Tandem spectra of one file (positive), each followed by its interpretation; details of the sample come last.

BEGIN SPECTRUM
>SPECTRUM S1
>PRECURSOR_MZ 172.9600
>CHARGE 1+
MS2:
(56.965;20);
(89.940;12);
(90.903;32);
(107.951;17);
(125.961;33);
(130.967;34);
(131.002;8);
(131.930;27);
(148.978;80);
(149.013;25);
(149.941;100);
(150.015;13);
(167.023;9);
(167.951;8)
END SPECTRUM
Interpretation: Reads as inorganic or metal-containing ion. (p = 0.80). RT 7.2 min.

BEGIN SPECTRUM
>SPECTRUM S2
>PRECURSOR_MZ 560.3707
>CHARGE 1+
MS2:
(77.033;6);
(86.097;14) C5H12N+;
(94.006;6);
(104.107;100) C5H14NO+;
(107.933;6);
(264.299;9);
(299.918;7);
(332.294;8) C20H39NNaO+;
(386.407;8);
(501.297;12) C24H47NaO7P+ loss of C3H9N;
(551.168;8)
END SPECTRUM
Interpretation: Tentative composition C27H56NNaO7P+. Class: Glycerophospholipids. (p = 0.76). RT 7.2 min.

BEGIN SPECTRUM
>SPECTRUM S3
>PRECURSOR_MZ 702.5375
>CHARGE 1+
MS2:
(59.050;8) C3H7O+;
(87.044;10) C4H7O2+;
(89.060;100) C4H9O2+;
(117.091;2);
(131.070;3);
(133.086;58) C6H13O3+;
(177.112;18) C8H17O4+
END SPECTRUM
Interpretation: Tentative composition C35H76NO12+. (p = 0.58). RT 7.3 min.
Candidates for C35H72O12 [M+NH4]+, with the chance of each: CCCCCCCCCCCCCOCCOCCOCCOCCOCCOCCOCCOCCOCCOCCOCCO (41%); other (59%)

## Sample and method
Source: Mus musculus
Acquired on: Q Exactive
Method: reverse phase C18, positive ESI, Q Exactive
Material: ileum
Extract: methanol-water (1:1)
Data set: ABX 3D Mouse Plates 1-16
